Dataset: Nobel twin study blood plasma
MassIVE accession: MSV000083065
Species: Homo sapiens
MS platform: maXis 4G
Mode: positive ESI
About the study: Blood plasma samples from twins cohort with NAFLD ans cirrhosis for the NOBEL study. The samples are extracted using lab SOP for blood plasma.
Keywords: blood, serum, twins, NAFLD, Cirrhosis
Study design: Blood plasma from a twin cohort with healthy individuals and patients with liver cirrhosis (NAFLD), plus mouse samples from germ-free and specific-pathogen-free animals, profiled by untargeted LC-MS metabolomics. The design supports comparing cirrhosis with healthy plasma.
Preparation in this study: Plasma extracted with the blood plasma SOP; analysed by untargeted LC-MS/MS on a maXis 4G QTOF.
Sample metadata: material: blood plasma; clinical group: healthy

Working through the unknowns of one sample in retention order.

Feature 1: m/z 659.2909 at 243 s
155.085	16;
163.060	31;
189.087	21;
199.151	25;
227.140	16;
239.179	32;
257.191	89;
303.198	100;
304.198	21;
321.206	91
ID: No confident match or formula.

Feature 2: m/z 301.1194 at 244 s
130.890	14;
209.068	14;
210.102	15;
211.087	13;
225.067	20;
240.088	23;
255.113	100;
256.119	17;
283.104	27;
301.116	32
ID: Ion C16H17N2O4+, likely [M+H]+ of C16H16N2O4; structure open.
Chance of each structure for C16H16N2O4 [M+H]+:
CCc1c(C(=O)O)nc(OC)c2[nH]c3cccc(OC)c3c12, p=0.04
CCc1c(C(=O)O)ncc2[nH]c3cc(OC)c(OC)cc3c12 (in silico), p=0.04
2-hydroxy-N-[2-(4-nitrophenyl)ethyl]-2-phenylacetamide, O=C(NCCc1ccc([N+](=O)[O-])cc1)C(O)c1ccccc1, p=0.04
other, p=0.88
Peak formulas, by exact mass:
m/z 210.102 C10H14N2O3+•
m/z 211.087 C13H11N2O+ loss of C3H6O3
m/z 225.067 C13H9N2O2+ loss of C3H8O2
m/z 255.113 C15H15N2O2+ loss of CH2O2

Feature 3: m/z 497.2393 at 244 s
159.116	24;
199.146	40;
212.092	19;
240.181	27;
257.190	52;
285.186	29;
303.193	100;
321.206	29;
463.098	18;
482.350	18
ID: Ion formula C25H37O10+; adduct and structure open. This scan alone may not settle the call. Some main peaks are unassigned, so the spectrum may be mixed.

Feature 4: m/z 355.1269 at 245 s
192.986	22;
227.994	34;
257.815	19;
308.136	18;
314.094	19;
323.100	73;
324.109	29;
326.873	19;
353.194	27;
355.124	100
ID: Losses from the precursor: CH4O to 323.100.

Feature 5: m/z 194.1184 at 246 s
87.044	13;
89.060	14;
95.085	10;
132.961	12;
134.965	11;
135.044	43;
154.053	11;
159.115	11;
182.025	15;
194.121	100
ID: Losses from the precursor: C3H9N to 135.044. Small ions: 95.085 C7H11+, 89.060 C4H9O2+, 87.044 C4H7O2+. Often a marker: 89.060 (polyethylene glycol unit); isomers are possible.

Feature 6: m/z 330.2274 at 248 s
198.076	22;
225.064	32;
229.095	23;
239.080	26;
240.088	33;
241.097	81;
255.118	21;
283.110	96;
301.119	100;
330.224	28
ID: Unknown.

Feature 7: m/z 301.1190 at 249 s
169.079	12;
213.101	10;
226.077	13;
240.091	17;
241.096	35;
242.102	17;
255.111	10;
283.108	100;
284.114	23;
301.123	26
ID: Ion C16H17N2O4+, likely [M+H]+ of C16H16N2O4; structure open.
Peak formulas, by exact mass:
m/z 240.091 C14H12N2O2+•
m/z 283.108 C16H15N2O3+ loss of H2O
m/z 301.123 C16H17N2O4+ (precursor)

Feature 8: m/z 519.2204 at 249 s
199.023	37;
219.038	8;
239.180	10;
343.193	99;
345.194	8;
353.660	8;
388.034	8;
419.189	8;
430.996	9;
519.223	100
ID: Ion formula probably C25H36NaO10+.
Peak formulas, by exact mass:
m/z 199.023 C6H8NaO6+
m/z 343.193 C21H27O4+
m/z 419.189 C17H32NaO10+
m/z 519.223 C25H36NaO10+ (precursor)

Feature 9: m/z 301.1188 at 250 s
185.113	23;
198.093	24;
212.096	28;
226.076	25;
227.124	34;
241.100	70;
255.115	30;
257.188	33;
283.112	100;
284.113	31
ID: Ion C16H17N2O4+, likely [M+H]+ of C16H16N2O4; structure open.

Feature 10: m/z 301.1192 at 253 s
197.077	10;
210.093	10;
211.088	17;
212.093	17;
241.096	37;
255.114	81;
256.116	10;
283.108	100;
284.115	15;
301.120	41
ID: Ion formula C16H17N2O4+; adduct and structure open. This scan alone may not settle the call.
Peak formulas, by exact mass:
m/z 210.093 C14H12NO+ loss of C2H5NO3
m/z 211.088 C13H11N2O+ loss of C3H6O3
m/z 212.093 C10H14NO4+ loss of C6H3N
m/z 255.114 C15H15N2O2+ loss of CH2O2
m/z 283.108 C16H15N2O3+ loss of H2O
m/z 301.120 C16H17N2O4+ (precursor)

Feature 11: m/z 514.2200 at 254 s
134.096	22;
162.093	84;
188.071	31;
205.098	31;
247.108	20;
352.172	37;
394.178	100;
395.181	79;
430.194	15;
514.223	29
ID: Ion C26H32N3O8+, likely [M+H]+ of C26H31N3O8; structure open. This scan alone may not settle the call.
Chance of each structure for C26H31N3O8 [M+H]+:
O=C(O)C(Cc1c[nH]c2ccccc12)NC(=O)C(Cc1ccccc1)NC1OC(CO)C(O)C(O)C1O (in silico), p=0.12
other, p=0.88
Peak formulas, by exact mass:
m/z 134.096 C9H12N+
m/z 162.093 C10H12NO+
m/z 188.071 C11H10NO2+
m/z 205.098 C11H13N2O2+
m/z 247.108 C13H15N2O3+
m/z 394.178 C22H24N3O4+
m/z 395.181 C19H27N2O7+
m/z 514.223 C26H32N3O8+ (precursor)

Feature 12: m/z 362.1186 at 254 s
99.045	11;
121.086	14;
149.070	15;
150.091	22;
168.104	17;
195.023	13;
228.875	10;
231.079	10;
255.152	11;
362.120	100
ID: Ion formula probably C17H20N3O4S+.

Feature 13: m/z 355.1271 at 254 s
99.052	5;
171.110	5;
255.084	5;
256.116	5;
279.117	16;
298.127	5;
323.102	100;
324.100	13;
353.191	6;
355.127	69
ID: Ion formula probably C17H20N2NaO5+. This ion alone may not settle the call.
Peak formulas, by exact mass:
m/z 323.102 C16H16N2NaO4+ loss of CH4O
m/z 355.127 C17H20N2NaO5+ (precursor)

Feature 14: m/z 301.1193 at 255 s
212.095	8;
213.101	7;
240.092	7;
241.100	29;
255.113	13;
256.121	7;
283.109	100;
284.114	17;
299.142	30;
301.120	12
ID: Ion C16H17N2O4+, likely [M+H]+ of C16H16N2O4; structure open.
Peak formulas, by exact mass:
m/z 255.113 C15H15N2O2+ loss of CH2O2
m/z 283.109 C16H15N2O3+ loss of H2O
m/z 301.120 C16H17N2O4+ (precursor)

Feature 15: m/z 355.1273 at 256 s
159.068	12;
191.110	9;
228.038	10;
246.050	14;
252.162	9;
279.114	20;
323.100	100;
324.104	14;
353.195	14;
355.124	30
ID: Ion formula probably C17H20N2NaO5+. This ion alone may not settle the call.
Peak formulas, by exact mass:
m/z 159.068 C10H9NO+•
m/z 246.050 C11H11NaO5+•
m/z 279.114 C17H15N2O2+ loss of H5NaO3
m/z 323.100 C16H16N2NaO4+ loss of CH4O
m/z 355.124 C17H20N2NaO5+ (precursor)

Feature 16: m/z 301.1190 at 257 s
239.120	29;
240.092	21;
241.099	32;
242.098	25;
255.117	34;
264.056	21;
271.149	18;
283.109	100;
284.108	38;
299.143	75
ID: Ion C16H17N2O4+, likely [M+H]+ of C16H16N2O4; structure open.

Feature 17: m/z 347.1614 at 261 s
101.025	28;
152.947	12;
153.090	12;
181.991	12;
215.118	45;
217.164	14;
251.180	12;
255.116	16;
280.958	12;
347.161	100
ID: Ion formula probably C18H23N2O5+. This scan alone may not settle the call.

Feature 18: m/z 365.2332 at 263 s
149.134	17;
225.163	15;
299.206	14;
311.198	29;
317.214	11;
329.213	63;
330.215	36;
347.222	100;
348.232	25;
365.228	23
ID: [M+H]+ of C21H32O5; best candidate, uncertain: Tetrahydrocortisone, CC12CCC(O)CC1CCC1C2C(=O)CC2(C)C1CCC2(O)C(=O)CO. Class: Steroids and steroid derivatives.
Chance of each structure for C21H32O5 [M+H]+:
Tetrahydrocortisone, CC12CCC(O)CC1CCC1C2C(=O)CC2(C)C1CCC2(O)C(=O)CO, p=0.56
18-Hydroxy-11-dehydrotetrahydrocorticosterone, CC12CCC(O)CC1CCC1C2C(=O)CC2(CO)C(C(=O)CO)CCC12, p=0.07
Tetrahydroaldosterone, CC12CCC(O)CC1CCC1C2C2CC3(C(O)O2)C(C(=O)CO)CCC13, p=0.05
other, p=0.32
Peak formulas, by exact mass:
m/z 149.134 C11H17+
m/z 317.214 C20H29O3+ loss of CH4O2
m/z 329.213 C21H29O3+ loss of 2 H2O
m/z 347.222 C21H31O4+ loss of H2O
m/z 348.232 C21H32O4+•

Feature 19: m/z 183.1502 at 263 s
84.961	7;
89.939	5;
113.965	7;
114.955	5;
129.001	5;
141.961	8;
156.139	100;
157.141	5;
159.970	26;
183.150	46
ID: Ion C10H19N2O+, likely [M+H]+ of C10H18N2O; structure open. This scan alone may not settle the call.
Peak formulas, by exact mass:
m/z 156.139 C9H18NO+ loss of HCN
m/z 183.150 C10H19N2O+ (precursor)

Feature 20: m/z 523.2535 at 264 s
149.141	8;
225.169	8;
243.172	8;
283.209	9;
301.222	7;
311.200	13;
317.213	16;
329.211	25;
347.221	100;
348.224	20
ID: Ion formula probably C27H39O10+. This scan alone may not settle the call.

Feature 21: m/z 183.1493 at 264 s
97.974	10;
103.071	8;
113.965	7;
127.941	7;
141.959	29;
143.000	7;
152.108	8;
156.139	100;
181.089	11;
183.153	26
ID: Ion formula probably C10H19N2O+.
Peak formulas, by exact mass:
m/z 152.108 C9H14NO+ loss of CH5N
m/z 156.139 C9H18NO+ loss of HCN

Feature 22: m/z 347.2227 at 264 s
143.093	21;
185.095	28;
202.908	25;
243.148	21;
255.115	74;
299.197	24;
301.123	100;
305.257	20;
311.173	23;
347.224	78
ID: Ion formula probably C21H31O4+. Some main peaks are unassigned, so the spectrum may be mixed.

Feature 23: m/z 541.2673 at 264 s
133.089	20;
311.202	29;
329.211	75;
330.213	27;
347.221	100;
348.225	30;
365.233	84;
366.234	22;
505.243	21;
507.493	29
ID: Ion formula probably C27H41O11+. This scan alone may not settle the call.

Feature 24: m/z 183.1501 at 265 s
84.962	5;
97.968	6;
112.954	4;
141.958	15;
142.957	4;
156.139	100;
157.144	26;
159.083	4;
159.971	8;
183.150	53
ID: Ion C10H19N2O+, likely [M+H]+ of C10H18N2O; structure open. This scan alone may not settle the call.
Peak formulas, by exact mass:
m/z 156.139 C9H18NO+ loss of HCN
m/z 183.150 C10H19N2O+ (precursor)

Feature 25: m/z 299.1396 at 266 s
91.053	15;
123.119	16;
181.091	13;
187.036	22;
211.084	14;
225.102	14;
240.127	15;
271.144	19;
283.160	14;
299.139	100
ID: Ion formula probably C17H19N2O3+. This scan alone may not settle the call. Some main peaks are unassigned, so the spectrum may be mixed.

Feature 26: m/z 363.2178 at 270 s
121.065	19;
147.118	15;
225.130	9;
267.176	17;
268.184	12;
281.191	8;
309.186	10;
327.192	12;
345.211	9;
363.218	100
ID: Ion formula C21H31O5+; adduct and structure open.

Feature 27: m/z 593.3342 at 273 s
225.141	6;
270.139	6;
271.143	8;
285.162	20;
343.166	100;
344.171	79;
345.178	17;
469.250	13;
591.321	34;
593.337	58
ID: Ion C33H45N4O6+, likely [M+H]+ of C33H44N4O6; structure open. Class: Tetrapyrroles and derivatives.
Chance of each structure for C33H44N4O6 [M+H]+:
CCC1=C(C)C(=O)NC1CC1=NC(=Cc2[nH]c(CC3NC(=O)C(CC)C3C)c(C)c2CCC(=O)O)C(CCC(=O)O)=C1C (in silico), p=0.12
CCC=C(C)C(Cc1[nH]c(C=C2N=C(CC3NC(=O)C(C)=C3CC)C(C)=C2CCC(=O)O)c(CCC(=O)O)c1C)NC=O, p=0.04
other, p=0.84
Peak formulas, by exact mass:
m/z 285.162 C17H21N2O2+
m/z 343.166 C19H23N2O4+
m/z 344.171 C14H24N4O6+•
m/z 345.178 C14H25N4O6+
m/z 469.250 C30H33N2O3+
m/z 593.337 C33H45N4O6+ (precursor)

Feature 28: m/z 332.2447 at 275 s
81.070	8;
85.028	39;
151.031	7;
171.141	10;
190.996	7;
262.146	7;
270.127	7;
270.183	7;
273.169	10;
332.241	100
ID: Small ions: 85.028 C4H5O2+, 81.070 C6H9+.

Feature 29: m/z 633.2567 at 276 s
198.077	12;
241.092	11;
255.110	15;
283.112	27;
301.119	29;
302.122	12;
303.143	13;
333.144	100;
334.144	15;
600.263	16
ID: Ion formula probably C33H37N4O9+. The call may need more than this one scan.
Peak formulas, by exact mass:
m/z 198.077 C9H12NO4+
m/z 241.092 C8H17O8+
m/z 301.119 C16H17N2O4+
m/z 303.143 C12H21N3O6+•
m/z 334.144 C21H20NO3+

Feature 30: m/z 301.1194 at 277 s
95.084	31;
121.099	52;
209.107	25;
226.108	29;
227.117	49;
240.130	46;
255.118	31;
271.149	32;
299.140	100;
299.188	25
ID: Ion formula probably C16H17N2O4+. This scan alone may not settle the call.
